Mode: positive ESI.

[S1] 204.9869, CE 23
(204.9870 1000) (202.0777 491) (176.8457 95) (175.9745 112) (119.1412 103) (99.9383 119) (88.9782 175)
Reads as inorganic or metal-containing ion. This scan alone may not settle the call. RT = 29.3 min

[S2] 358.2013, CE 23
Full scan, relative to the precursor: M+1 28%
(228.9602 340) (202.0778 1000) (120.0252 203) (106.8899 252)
Best ion formula, uncertain: C21H28NO4+. This scan alone may not settle the call. Some main peaks are unassigned, so the spectrum may be mixed. RT = 29.3 min

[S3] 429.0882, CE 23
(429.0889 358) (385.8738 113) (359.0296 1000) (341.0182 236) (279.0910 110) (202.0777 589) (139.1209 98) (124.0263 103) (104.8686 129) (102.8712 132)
Reads as siloxane background ion. The spectrum may be mixed. RT = 29.3 min

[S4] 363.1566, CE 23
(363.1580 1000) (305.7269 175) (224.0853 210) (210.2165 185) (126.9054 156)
Best ion formula, uncertain: C21H24NaO4+. Another ion of the same compound would help confirm this. RT = 29.4 min

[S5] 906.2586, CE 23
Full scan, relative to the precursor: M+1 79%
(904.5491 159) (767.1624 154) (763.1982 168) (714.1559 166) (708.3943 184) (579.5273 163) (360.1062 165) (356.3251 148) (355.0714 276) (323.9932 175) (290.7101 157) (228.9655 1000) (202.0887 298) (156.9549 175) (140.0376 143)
Reads as siloxane background ion. This scan alone may not settle the call. RT = 29.4 min

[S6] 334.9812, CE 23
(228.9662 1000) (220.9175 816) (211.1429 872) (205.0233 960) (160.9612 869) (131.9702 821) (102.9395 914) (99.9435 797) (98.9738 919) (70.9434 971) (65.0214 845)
Reads as inorganic or metal-containing ion. RT = 29.4 min

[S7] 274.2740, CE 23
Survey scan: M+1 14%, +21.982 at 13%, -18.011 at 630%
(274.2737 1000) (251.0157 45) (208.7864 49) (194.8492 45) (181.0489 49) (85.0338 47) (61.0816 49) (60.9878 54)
Best ion formula, uncertain: C16H36NO2+. RT = 29.5 min

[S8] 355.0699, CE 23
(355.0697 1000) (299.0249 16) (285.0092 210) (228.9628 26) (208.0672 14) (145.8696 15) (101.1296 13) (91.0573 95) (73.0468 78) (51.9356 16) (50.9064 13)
Reads as siloxane background ion. RT = 29.5 min

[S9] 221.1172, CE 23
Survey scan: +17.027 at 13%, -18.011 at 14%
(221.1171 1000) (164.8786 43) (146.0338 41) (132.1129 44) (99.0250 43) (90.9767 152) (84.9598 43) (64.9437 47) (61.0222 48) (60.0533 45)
Best ion formula, uncertain: C13H17O3+. Possibly formed in the source. RT = 29.5 min

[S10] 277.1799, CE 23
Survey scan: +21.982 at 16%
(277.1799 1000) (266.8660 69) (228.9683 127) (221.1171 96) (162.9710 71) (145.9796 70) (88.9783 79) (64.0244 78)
Best ion formula, uncertain: C17H25O3+. This scan alone may not settle the call. RT = 29.5 min

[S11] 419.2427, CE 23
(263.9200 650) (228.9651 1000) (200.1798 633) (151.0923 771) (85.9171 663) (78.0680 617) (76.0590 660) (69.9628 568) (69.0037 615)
Best ion formula, uncertain: C24H35O6+. Another ion of the same compound would help confirm this. Some main peaks are unassigned, so the spectrum may be mixed. The spectrum may be mixed. RT = 29.5 min

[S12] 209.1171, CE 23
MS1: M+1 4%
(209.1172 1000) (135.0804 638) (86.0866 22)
Ion C12H17O3+, likely [M+H]+ of C12H16O3; structure open. This scan alone may not settle the call. RT = 29.5 min.
Peaks: m/z 135.0804 C9H11O+ | m/z 209.1172 C12H17O3+ precursor

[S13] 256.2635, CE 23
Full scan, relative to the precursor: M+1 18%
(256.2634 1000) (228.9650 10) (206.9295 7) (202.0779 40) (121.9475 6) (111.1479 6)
Best ion formula, uncertain: C16H34NO+. Another ion of the same compound would help confirm this. RT = 29.6 min

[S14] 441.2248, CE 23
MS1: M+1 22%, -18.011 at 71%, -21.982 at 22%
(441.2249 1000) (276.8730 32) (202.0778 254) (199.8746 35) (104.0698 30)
Best ion formula, uncertain: C24H34NaO6+. RT = 29.6 min.
Peaks: m/z 202.0778 C16H10+• | m/z 441.2249 C24H34NaO6+ precursor
Structure candidates for C24H34O6 [M+Na]+, most likely first: COCC(Cc1ccc(OC)c(OC)c1)C(COC)Cc1ccc(OC)c(OC)c1 0.30 | none of these 0.70

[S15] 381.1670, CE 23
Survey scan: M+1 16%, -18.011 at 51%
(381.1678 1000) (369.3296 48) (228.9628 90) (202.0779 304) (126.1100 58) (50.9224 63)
Ranked ion formulas (unconfirmed): C16H30O8P+ (35% of fragment height). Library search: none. RT = 29.6 min

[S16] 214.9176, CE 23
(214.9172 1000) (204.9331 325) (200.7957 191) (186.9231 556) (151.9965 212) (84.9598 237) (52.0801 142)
Reads as inorganic or metal-containing ion. RT = 29.6 min

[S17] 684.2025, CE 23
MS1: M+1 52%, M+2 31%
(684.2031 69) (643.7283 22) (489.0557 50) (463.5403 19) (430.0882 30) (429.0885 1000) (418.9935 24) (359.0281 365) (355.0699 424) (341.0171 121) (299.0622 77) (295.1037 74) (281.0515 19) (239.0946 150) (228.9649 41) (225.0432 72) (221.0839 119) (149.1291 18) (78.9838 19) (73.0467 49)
Reads as siloxane background ion. RT = 29.7 min

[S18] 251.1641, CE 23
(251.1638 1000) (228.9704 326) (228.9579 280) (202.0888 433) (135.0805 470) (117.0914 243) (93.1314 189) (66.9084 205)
Best ion formula, uncertain: C15H23O3+. RT = 29.7 min

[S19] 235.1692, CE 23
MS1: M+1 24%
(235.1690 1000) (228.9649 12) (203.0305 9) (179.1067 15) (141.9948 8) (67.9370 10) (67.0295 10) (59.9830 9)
Ion C15H23O2+, likely [M+H]+ of C15H22O2; structure open. RT = 29.7 min

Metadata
Sample origin: Homo sapiens
Acquired on: Thermo Orbitrap Exploris 240
Preparation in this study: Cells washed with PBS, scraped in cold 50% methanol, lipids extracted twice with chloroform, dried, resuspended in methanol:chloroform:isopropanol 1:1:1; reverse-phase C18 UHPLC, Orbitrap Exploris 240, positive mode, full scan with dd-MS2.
Time: 24 hours post infection
Treatment: mock infection
Material: cultured fibroblast cells
Strain: HFF-hTERT fibroblasts
Project: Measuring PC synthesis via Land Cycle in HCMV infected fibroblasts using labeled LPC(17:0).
